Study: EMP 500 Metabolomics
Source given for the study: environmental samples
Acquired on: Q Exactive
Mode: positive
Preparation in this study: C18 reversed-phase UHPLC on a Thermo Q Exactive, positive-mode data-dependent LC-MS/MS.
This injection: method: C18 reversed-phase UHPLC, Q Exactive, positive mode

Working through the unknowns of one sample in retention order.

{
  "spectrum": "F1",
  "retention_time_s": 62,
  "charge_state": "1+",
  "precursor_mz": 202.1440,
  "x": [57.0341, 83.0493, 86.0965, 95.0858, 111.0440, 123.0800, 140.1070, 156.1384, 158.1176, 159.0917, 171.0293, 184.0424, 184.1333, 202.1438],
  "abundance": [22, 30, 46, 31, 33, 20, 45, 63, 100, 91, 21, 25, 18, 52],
  "ion": ["C3H5O+", "C5H7O+", "C5H12N+", "C7H11+", "C6H7O2+ (C4H13NO lost)", "C8H11O+ (C2H9NO2 lost)", "C8H14NO+ (C2H6O2 lost)", "C9H18NO+ (CH2O2 lost)", "C8H16NO2+ (C2H4O lost)", "", "", "", "C10H18NO2+ (H2O lost)", "C10H20NO3+ (precursor)"]
}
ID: Ion C10H20NO3+, likely [M+H]+ of C10H19NO3; structure open. (p = 0.90).
Structure candidates for C10H19NO3 [M+H]+, most likely first: 2-amino-8-oxodecanoic acid, CCC(=O)CCCCCC(N)C(=O)O, p=0.08; 2-amino-5-oxodecanoic acid, CCCCCC(=O)CCC(N)C(=O)O, p=0.04; not listed, p=0.88

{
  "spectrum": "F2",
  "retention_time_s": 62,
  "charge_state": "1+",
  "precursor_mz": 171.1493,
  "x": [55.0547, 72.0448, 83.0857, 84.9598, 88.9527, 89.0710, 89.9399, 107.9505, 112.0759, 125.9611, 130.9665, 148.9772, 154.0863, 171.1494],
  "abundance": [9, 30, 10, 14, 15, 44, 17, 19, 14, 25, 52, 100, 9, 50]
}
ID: Best ion formula, uncertain: C9H19N2O+. Some main peaks are unassigned, so the spectrum may be mixed.

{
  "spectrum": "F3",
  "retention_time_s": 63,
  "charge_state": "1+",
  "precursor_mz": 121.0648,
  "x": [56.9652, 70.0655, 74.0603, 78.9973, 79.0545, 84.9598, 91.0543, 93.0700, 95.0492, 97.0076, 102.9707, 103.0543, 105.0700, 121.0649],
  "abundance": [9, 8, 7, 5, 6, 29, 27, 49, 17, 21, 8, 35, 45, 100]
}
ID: Precursor loses H2O to 103.0543, CO to 93.0700, CH2O to 91.0543, C2H2O to 79.0545. Small ions: 105.0700 C8H9+, 103.0543 C8H7+, 95.0492 C6H7O+, 93.0700 C7H9+, 91.0543 C7H7+, 79.0545 C6H7+.

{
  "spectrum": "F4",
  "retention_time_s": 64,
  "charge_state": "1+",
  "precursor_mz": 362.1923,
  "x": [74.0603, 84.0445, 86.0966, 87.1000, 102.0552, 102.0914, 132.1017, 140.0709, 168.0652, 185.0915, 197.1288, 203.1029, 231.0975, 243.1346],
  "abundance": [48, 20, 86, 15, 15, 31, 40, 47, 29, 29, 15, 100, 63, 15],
  "ion": ["C3H8NO+", "C4H6NO+", "C5H12N+", "", "C4H8NO2+", "C5H12NO+", "C6H14NO2+", "C7H10NO2+", "C8H10NO3+", "C8H13N2O3+", "C10H17N2O2+", "C8H15N2O4+", "C9H15N2O5+", "C11H19N2O4+"]
}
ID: Tentatively Thr-Glu-Ile, CCC(C)C(NC(=O)C(CCC(=O)O)NC(=O)C(N)C(C)O)C(=O)O or a related isomer (C15H27N3O7, [M+H]+). Likely class: Polypeptides. (p = 0.51).
Structure candidates for C15H27N3O7 [M+H]+, most likely first: Thr-Glu-Leu, CC(C)CC(NC(=O)C(CCC(=O)O)NC(=O)C(N)C(C)O)C(=O)O, p=0.25; Thr-Glu-Ile, CCC(C)C(NC(=O)C(CCC(=O)O)NC(=O)C(N)C(C)O)C(=O)O, p=0.09; not listed, p=0.66

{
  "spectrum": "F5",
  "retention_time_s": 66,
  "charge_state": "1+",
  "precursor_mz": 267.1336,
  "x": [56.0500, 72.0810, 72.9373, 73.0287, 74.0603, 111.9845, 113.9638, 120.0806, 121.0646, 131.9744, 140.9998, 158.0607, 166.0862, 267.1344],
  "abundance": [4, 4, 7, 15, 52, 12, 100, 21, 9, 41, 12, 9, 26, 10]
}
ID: The ion is C13H19N2O4+. Some main peaks are unassigned, so the spectrum may be mixed.

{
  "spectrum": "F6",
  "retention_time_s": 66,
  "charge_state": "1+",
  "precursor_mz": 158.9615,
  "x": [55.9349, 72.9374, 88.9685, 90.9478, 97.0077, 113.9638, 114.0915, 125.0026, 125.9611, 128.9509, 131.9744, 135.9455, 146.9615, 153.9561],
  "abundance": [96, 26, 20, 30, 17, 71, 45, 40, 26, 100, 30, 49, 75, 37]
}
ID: Likely inorganic or metal-containing ion. (p = 0.80)

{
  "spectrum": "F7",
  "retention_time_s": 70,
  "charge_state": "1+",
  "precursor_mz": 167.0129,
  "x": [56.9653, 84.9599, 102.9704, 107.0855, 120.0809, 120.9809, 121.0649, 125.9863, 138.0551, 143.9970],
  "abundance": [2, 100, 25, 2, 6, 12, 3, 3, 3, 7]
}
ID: Likely inorganic or metal-containing ion. (p = 0.80)

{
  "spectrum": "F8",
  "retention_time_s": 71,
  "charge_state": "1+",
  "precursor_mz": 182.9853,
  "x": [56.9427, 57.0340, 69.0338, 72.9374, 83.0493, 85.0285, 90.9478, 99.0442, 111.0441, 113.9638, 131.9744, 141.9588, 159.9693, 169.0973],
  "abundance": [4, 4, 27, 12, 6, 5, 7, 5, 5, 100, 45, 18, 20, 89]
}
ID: Likely iron adduct ion: FeC5H7N2O2+. This scan alone may not settle the call. (p = 0.92)

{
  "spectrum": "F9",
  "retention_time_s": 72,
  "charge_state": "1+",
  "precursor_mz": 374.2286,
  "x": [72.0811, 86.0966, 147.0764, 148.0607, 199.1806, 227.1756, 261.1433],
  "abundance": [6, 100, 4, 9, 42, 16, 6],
  "ion": ["C4H10N+", "C5H12N+", "C5H11N2O3+", "C5H10NO4+", "C11H23N2O+", "C12H23N2O2+", "C11H21N2O5+"]
}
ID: Tentatively Ile-Ile-Glu, CCC(C)C(N)C(=O)NC(C(=O)NC(CCC(=O)O)C(=O)O)C(C)CC or a related isomer (C17H31N3O6, [M+H]+). (p = 0.51).
Structure candidates for C17H31N3O6 [M+H]+, most likely first: Ile-Ile-Glu, CCC(C)C(N)C(=O)NC(C(=O)NC(CCC(=O)O)C(=O)O)C(C)CC, p=0.16; Leu-Leu-Glu, CC(C)CC(N)C(=O)NC(CC(C)C)C(=O)NC(CCC(=O)O)C(=O)O, p=0.10; Ile-Leu-Glu, CCC(C)C(N)C(=O)NC(CC(C)C)C(=O)NC(CCC(=O)O)C(=O)O, p=0.07; Leu-Ile-Glu, CCC(C)C(NC(=O)C(N)CC(C)C)C(=O)NC(CCC(=O)O)C(=O)O, p=0.05; not listed, p=0.62

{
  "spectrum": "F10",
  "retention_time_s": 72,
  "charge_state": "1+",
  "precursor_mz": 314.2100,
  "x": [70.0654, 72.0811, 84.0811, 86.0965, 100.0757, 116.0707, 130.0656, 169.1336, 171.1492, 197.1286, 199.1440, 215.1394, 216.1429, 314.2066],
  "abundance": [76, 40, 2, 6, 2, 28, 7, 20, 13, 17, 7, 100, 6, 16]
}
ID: Small ions: 130.0656 C9H8N+, 116.0707 C5H10NO2+, 86.0965 C5H12N+, 72.0811 C4H10N+, 70.0654 C4H8N+.

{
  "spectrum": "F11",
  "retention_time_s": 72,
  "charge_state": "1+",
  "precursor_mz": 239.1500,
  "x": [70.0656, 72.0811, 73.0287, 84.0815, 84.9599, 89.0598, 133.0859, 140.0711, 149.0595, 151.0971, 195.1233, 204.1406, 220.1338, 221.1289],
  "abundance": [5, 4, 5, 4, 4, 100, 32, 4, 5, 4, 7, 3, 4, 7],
  "ion": ["", "", "C3H5O2+", "", "", "C4H9O2+", "C6H13O3+", "", "", "", "C8H19O5+ (C2H4O lost)", "", "", ""]
}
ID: Tentatively pentaethylene glycol, OCCOCCOCCOCCOCCO or a related isomer (C10H22O6, [M+H]+). This scan alone may not settle the call. (p = 0.63).
Structure candidates for C10H22O6 [M+H]+, most likely first: pentaethylene glycol, OCCOCCOCCOCCOCCO, p=0.45; not listed, p=0.55

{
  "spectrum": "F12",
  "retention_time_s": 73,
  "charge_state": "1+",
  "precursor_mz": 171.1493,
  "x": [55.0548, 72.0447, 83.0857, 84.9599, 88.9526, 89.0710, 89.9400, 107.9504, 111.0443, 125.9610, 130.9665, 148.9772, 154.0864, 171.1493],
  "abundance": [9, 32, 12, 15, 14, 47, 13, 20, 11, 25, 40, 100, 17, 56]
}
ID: Best ion formula, uncertain: C9H19N2O+. Some main peaks are unassigned, so the spectrum may be mixed.

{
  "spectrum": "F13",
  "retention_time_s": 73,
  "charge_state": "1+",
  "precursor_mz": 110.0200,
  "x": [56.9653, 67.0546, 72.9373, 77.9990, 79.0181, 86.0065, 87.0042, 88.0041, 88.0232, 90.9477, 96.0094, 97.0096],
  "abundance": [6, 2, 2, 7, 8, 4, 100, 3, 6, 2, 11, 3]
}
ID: Likely magnesium adduct ion: MgC2H4N3O+. This scan alone may not settle the call. (p = 0.89)

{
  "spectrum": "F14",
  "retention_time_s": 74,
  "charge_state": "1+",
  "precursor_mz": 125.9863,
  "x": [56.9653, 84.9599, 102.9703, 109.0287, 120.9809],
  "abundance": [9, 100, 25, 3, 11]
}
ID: Likely calcium adduct ion: CaC3H4NO2+. (p = 0.65)

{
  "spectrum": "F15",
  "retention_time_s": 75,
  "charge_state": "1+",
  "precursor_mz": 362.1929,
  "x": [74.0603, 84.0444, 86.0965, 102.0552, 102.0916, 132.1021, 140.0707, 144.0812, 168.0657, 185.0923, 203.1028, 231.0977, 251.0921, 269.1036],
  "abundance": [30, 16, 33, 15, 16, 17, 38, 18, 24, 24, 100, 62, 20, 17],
  "ion": ["C3H8NO+", "C4H6NO+", "C5H12N+", "C4H8NO2+", "C5H12NO+", "C6H14NO2+", "C7H10NO2+", "C10H10N+", "C8H10NO3+", "C8H13N2O3+", "C8H15N2O4+", "C9H15N2O5+", "C13H15O5+", ""]
}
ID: Tentatively Thr-Glu-Ile, CCC(C)C(NC(=O)C(CCC(=O)O)NC(=O)C(N)C(C)O)C(=O)O or a related isomer (C15H27N3O7, [M+H]+). Likely class: Polypeptides. (p = 0.51).
Structure candidates for C15H27N3O7 [M+H]+, most likely first: Thr-Glu-Leu, CC(C)CC(NC(=O)C(CCC(=O)O)NC(=O)C(N)C(C)O)C(=O)O, p=0.25; Thr-Glu-Ile, CCC(C)C(NC(=O)C(CCC(=O)O)NC(=O)C(N)C(C)O)C(=O)O, p=0.09; not listed, p=0.66

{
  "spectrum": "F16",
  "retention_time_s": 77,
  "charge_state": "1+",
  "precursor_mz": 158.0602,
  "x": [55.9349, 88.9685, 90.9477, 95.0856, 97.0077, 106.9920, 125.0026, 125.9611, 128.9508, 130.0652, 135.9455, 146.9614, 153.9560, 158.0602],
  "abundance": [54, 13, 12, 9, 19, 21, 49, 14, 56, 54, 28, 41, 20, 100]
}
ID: Best ion formula, uncertain: C10H8NO+. This ion alone may not settle the call. Some main peaks are unassigned, so the spectrum may be mixed.

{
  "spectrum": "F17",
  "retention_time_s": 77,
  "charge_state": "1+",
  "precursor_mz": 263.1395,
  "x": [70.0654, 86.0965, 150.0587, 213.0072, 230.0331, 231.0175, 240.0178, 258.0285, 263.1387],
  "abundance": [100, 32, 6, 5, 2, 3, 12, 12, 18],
  "ion": ["C4H8N+", "C5H12N+", "", "", "", "", "", "", "C14H19N2O3+ (precursor)"]
}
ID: Ion C14H19N2O3+, likely [M+H]+ of C14H18N2O3; structure open. (p = 0.75)

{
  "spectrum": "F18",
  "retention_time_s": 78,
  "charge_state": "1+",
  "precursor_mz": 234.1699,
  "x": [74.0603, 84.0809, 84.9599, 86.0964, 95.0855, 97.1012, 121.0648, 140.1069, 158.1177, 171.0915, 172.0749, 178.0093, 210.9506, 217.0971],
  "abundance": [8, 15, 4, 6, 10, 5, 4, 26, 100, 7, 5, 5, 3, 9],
  "ion": ["C3H8NO+", "C5H10N+", "", "C5H12N+", "C7H11+", "C7H13+", "", "C8H14NO+ (C3H10O3 lost)", "C8H16NO2+ (C3H8O2 lost)", "", "", "", "", ""]
}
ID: Ion C11H24NO4+, likely [M+H]+ of C11H23NO4; structure open. (p = 0.84)

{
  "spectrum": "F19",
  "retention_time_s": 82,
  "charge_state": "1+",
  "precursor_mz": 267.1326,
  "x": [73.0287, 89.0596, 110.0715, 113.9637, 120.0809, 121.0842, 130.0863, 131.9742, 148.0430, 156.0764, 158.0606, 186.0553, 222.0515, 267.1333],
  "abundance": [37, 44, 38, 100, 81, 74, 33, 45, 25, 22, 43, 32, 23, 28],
  "ion": ["C3H5O2+", "C4H9O2+", "", "", "C8H10N+", "", "C6H12NO2+", "", "", "", "C10H8NO+", "C11H8NO2+ (C2H11NO2 lost)", "", "C13H19N2O4+ (precursor)"]
}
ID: Ion C13H19N2O4+, likely [M+H]+ of C13H18N2O4; structure open. This scan alone may not settle the call. (p = 0.77).
Structure candidates for C13H18N2O4 [M+H]+, most likely first: COC(=O)C(Cc1ccc(O)cc1)NC(=O)C(C)N, p=0.24; not listed, p=0.76

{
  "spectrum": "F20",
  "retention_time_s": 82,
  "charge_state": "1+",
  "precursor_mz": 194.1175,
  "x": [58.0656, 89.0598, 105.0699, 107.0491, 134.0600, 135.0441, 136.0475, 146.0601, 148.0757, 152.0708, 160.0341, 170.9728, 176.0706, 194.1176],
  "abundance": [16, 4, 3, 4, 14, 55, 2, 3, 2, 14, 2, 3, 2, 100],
  "ion": ["C3H8N+", "", "C8H9+ (C3H7NO2 lost)", "C7H7O+ (C4H9NO lost)", "C8H8NO+ (C3H8O lost)", "C8H7O2+ (C3H9N lost)", "", "C9H8NO+ (C2H8O lost)", "C9H10NO+ (C2H6O lost)", "C8H10NO2+ (C3H6 lost)", "", "", "", "C11H16NO2+ (precursor)"]
}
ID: Ion C11H16NO2+, likely [M]+ of C11H16NO2; structure open. (p = 0.82).
Structure candidates for C11H16NO2 [M]+, most likely first: (4-carboxyphenyl)methyl-trimethylazanium, C[N+](C)(C)Cc1ccc(C(=O)O)cc1, p=0.56; (3-carboxyphenyl)methyl-trimethylazanium, C[N+](C)(C)Cc1cccc(C(=O)O)c1, p=0.06; not listed, p=0.38

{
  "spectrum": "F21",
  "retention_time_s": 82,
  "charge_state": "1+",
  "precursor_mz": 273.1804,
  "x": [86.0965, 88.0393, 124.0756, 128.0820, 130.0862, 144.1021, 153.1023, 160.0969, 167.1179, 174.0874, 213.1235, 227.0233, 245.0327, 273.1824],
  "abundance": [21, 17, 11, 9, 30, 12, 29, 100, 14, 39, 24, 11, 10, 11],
  "ion": ["C5H12N+", "C3H6NO2+", "C7H10NO+", "", "C6H12NO2+", "C7H14NO2+", "C8H13N2O+", "C7H14NO3+", "C9H15N2O+", "", "C10H17N2O3+ (C3H8O lost)", "", "", "C13H25N2O4+ (precursor)"]
}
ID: Ion C13H25N2O4+, likely [M+H]+ of C13H24N2O4; structure open. Likely class: Carboxylic acids and derivatives. (p = 0.76)

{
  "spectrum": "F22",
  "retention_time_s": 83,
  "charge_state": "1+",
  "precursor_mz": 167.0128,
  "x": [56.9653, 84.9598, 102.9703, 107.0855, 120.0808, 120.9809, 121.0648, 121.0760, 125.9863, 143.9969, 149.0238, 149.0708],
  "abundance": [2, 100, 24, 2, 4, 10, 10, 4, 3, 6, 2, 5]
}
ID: Likely inorganic or metal-containing ion. (p = 0.80)

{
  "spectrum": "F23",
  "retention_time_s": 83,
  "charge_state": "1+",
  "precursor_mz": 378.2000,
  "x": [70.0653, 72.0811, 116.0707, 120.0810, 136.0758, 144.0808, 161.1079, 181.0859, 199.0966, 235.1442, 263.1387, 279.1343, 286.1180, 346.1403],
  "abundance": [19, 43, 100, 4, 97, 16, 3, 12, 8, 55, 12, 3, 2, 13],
  "ion": ["C4H8N+", "C4H10N+", "C5H10NO2+", "", "C8H10NO+", "C10H10N+", "", "C10H13O3+", "C10H15O4+", "C13H19N2O2+", "C14H19N2O3+", "", "", ""]
}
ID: Tentatively Tyr-Val-Pro, CC(C)C(NC(=O)C(N)Cc1ccc(O)cc1)C(=O)N1CCCC1C(=O)O or a related isomer (C19H27N3O5, [M+H]+). Likely class: Carboxylic acids and derivatives. (p = 0.52).
Structure candidates for C19H27N3O5 [M+H]+, most likely first: Val-Tyr-Pro, CC(C)C(N)C(=O)NC(Cc1ccc(O)cc1)C(=O)N1CCCC1C(=O)O, p=0.30; Tyr-Val-Pro, CC(C)C(NC(=O)C(N)Cc1ccc(O)cc1)C(=O)N1CCCC1C(=O)O, p=0.11; not listed, p=0.59

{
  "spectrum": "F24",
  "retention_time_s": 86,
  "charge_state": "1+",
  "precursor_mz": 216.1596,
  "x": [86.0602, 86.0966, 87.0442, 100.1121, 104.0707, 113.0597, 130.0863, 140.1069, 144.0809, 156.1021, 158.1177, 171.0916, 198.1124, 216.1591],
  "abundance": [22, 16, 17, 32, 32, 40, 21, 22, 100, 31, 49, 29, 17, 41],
  "ion": ["C4H8NO+", "C5H12N+", "C4H7O2+", "C6H14N+", "C4H10NO2+", "C6H9O2+", "C6H12NO2+ (C5H10O lost)", "C8H14NO+ (C3H8O2 lost)", "", "C8H14NO2+ (C3H8O lost)", "C8H16NO2+ (C3H6O lost)", "", "", "C11H22NO3+ (precursor)"]
}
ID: Best ion formula, uncertain: C11H22NO3+. (p = 0.83)

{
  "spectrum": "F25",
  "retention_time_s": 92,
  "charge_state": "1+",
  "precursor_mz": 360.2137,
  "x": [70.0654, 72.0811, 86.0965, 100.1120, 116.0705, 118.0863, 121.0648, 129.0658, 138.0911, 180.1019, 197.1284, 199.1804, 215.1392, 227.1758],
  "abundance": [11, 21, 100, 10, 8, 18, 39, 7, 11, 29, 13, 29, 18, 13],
  "ion": ["C4H8N+", "C4H10N+", "C5H12N+", "C6H14N+", "C5H10NO2+", "C5H12NO2+", "C8H9O+", "C5H9N2O2+", "C8H12NO+", "C10H14NO2+", "C10H17N2O2+", "C11H23N2O+", "C10H19N2O3+", "C12H23N2O2+"]
}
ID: Best ion formula, uncertain: C16H30N3O6+. (p = 0.55).
Structure candidates for C16H29N3O6 [M+H]+, most likely first: Leu-Glu-Val, CC(C)CC(N)C(=O)NC(CCC(=O)O)C(=O)NC(C(=O)O)C(C)C, p=0.19; Ile-Glu-Val, CCC(C)C(N)C(=O)NC(CCC(=O)O)C(=O)NC(C(=O)O)C(C)C, p=0.06; Leu-Leu-Asp, CC(C)CC(N)C(=O)NC(CC(C)C)C(=O)NC(CC(=O)O)C(=O)O, p=0.05; Glu-Ile-Val, CCC(C)C(NC(=O)C(N)CCC(=O)O)C(=O)NC(C(=O)O)C(C)C, p=0.04; Ile-Ile-Asp, CCC(C)C(N)C(=O)NC(C(=O)NC(CC(=O)O)C(=O)O)C(C)CC, p=0.03; not listed, p=0.63

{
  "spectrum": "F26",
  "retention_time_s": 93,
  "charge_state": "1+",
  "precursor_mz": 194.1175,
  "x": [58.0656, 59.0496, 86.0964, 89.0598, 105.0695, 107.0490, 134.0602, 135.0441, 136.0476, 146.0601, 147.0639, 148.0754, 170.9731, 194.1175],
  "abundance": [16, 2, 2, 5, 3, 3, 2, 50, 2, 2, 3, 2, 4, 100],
  "ion": ["C3H8N+", "", "", "", "C8H9+ (C3H7NO2 lost)", "C7H7O+ (C4H9NO lost)", "", "C8H7O2+ (C3H9N lost)", "", "", "", "C9H10NO+ (C2H6O lost)", "", "C11H16NO2+ (precursor)"]
}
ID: Ion C11H16NO2+, likely [M]+ of C11H16NO2; structure open. (p = 0.83).
Structure candidates for C11H16NO2 [M]+, most likely first: (4-carboxyphenyl)methyl-trimethylazanium, C[N+](C)(C)Cc1ccc(C(=O)O)cc1, p=0.56; (3-carboxyphenyl)methyl-trimethylazanium, C[N+](C)(C)Cc1cccc(C(=O)O)c1, p=0.06; not listed, p=0.38

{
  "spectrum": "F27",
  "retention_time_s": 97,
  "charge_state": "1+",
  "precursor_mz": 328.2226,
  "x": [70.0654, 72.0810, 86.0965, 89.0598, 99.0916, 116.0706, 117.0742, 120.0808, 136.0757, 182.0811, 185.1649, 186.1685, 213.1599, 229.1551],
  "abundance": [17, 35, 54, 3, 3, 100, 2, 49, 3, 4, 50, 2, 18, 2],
  "ion": ["C4H8N+", "C4H10N+", "C5H12N+", "", "", "C5H10NO2+", "", "C8H10N+", "", "", "C10H21N2O+", "", "C11H21N2O2+", ""]
}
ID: Tentatively Leu-Val-Pro, CC(C)CC(N)C(=O)NC(C(=O)N1CCCC1C(=O)O)C(C)C or a related isomer (C16H29N3O4, [M+H]+). Likely class: Carboxylic acids and derivatives. (p = 0.52).
Structure candidates for C16H29N3O4 [M+H]+, most likely first: Ile-Val-Pro, CCC(C)C(N)C(=O)NC(C(=O)N1CCCC1C(=O)O)C(C)C, p=0.10; Val-Ile-Pro, CCC(C)C(NC(=O)C(N)C(C)C)C(=O)N1CCCC1C(=O)O, p=0.08; Leu-Val-Pro, CC(C)CC(N)C(=O)NC(C(=O)N1CCCC1C(=O)O)C(C)C, p=0.06; Val-Leu-Pro, CC(C)CC(NC(=O)C(N)C(C)C)C(=O)N1CCCC1C(=O)O, p=0.04; not listed, p=0.72

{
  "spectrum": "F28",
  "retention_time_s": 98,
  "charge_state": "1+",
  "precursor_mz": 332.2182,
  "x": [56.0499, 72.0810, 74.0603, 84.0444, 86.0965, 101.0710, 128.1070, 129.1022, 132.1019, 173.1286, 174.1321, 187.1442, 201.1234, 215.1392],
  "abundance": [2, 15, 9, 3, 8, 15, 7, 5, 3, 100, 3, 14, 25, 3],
  "ion": ["", "C4H10N+", "C3H8NO+", "", "C5H12N+", "C4H9N2O+", "C7H14NO+", "C6H13N2O+", "", "C8H17N2O2+", "", "C9H19N2O2+", "C9H17N2O3+", ""]
}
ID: Ion C15H30N3O5+, likely [M+H]+ of C15H29N3O5; structure open. (p = 0.98).
Structure candidates for C15H29N3O5 [M+H]+, most likely first: Thr-Val-Leu, CC(C)CC(NC(=O)C(NC(=O)C(N)C(C)O)C(C)C)C(=O)O, p=0.20; Thr-Val-Ile, CCC(C)C(NC(=O)C(NC(=O)C(N)C(C)O)C(C)C)C(=O)O, p=0.14; not listed, p=0.66

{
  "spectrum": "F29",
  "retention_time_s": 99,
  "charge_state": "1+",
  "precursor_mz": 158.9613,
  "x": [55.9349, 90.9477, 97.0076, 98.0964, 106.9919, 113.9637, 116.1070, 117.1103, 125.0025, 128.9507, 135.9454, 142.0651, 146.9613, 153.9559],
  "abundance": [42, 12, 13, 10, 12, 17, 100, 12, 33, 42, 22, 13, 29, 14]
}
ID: Likely inorganic or metal-containing ion. (p = 0.80)
